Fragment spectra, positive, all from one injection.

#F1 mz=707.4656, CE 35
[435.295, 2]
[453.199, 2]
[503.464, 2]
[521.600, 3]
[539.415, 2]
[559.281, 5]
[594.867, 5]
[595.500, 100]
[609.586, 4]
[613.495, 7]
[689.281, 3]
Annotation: Ion formula probably C38H69NaO8P+. Another ion of the same compound would help confirm this. Much of the strong signal is not assigned to this ion. RT 41.2 min.

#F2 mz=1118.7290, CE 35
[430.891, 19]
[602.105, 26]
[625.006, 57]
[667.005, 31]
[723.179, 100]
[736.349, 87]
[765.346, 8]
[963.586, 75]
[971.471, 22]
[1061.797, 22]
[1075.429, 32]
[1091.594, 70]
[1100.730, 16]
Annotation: Ion formula probably C60H96N9O11+. Another ion of the same compound would help confirm this. Much of the strong signal is not assigned to this ion. RT 41.1 min.

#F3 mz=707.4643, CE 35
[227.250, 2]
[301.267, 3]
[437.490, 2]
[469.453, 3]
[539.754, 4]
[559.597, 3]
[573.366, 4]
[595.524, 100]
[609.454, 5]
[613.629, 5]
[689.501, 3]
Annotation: Ion formula probably C38H69NaO8P+. Another ion of the same compound would help confirm this. Much of the strong signal is not assigned to this ion. RT 41.1 min.

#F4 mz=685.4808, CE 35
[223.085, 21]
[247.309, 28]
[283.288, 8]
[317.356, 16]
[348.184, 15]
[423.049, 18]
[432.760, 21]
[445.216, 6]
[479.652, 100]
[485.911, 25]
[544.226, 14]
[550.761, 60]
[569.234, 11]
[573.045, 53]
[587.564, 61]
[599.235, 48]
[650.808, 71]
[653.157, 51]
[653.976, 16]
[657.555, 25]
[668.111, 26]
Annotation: Ion formula probably C38H70O8P+. This scan alone may not settle the call. Much of the strong signal is not assigned to this ion. RT 41.2 min.

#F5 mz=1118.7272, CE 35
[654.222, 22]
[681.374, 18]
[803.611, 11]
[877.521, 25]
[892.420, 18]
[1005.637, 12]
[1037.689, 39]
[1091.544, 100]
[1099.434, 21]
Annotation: Ion formula probably C60H96N9O11+. Another ion of the same compound would help confirm this. Much of the strong signal is not assigned to this ion. RT 41.2 min.

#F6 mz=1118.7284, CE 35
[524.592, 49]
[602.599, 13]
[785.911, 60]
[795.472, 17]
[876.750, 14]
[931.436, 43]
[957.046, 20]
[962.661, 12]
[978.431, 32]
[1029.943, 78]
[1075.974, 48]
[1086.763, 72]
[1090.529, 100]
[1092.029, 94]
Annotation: Ion formula probably C60H96N9O11+. Another ion of the same compound would help confirm this. Much of the strong signal is not assigned to this ion. RT 41.1 min.

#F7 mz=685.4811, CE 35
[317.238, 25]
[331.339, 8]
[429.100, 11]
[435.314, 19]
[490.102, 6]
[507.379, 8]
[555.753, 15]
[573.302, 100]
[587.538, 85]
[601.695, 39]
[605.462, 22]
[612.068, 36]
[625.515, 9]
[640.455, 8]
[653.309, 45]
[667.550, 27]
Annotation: Ion formula probably C38H70O8P+. This scan alone may not settle the call. Much of the strong signal is not assigned to this ion. RT 41.1 min.

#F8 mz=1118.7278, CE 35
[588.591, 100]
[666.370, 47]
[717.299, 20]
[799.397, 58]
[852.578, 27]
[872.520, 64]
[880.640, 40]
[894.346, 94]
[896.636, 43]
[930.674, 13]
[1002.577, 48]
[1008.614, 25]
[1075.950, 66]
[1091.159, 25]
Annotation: Ion formula probably C60H96N9O11+. Another ion of the same compound would help confirm this. RT 41.0 min.
Assigned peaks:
- 717.299 C39H45N2O11+
- 799.397 C38H55N8O11+

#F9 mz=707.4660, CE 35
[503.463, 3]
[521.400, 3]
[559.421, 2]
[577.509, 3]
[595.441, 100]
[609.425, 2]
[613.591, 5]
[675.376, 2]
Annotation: Tentatively the lipid PA 35:3 (C38H69O8P, [M+Na]+). Another ion of the same compound would help confirm this. RT 41.2 min.

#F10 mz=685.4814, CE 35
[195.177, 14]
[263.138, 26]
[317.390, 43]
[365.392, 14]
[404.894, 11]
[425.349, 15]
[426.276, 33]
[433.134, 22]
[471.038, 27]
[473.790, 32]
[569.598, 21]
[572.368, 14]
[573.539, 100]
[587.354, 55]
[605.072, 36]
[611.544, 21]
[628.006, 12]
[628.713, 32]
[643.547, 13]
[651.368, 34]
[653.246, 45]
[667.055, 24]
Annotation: Ion formula probably C38H70O8P+. This scan alone may not settle the call. Much of the strong signal is not assigned to this ion. RT 41.1 min.

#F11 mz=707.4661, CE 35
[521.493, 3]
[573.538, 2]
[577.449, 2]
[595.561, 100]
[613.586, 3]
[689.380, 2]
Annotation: Ion formula probably C38H69NaO8P+. Another ion of the same compound would help confirm this. Much of the strong signal is not assigned to this ion. RT 41.1 min.

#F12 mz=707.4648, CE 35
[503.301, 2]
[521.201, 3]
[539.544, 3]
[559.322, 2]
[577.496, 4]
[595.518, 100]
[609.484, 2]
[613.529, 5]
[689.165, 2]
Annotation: Ion formula probably C38H69NaO8P+. Another ion of the same compound would help confirm this. Much of the strong signal is not assigned to this ion. RT 41.1 min.

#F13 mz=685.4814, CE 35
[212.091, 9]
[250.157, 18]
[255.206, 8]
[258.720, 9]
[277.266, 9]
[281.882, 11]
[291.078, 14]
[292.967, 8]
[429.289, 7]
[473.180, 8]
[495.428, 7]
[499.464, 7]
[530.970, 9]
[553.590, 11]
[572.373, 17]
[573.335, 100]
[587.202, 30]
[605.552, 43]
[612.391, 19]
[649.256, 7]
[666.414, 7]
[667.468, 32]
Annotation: Ion formula probably C38H70O8P+. This scan alone may not settle the call. Much of the strong signal is not assigned to this ion. RT 41.1 min.

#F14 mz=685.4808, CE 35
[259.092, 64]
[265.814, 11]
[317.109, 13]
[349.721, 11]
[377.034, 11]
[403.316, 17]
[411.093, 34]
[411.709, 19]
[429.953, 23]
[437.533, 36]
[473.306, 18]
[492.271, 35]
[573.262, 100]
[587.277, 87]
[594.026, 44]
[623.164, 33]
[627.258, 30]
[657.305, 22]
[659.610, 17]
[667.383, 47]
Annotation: Ion formula probably C38H70O8P+. This scan alone may not settle the call. Much of the strong signal is not assigned to this ion. RT 41.0 min.

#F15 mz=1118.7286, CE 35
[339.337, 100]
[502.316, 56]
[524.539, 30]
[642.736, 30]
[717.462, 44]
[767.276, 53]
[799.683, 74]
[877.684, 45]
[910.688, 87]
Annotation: Ion formula probably C60H96N9O11+. Another ion of the same compound would help confirm this. RT 41.1 min.
Assigned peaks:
- 339.337 C21H43N2O+

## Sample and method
Study organism: Brassica oleracea var. capitata
Acquired on: LTQ-FT (Thermo Fisher Scientific)
Run details: organism: Brassica oleracea var. capitata; cultivar: Hatukoi; tissue: leaf
Project: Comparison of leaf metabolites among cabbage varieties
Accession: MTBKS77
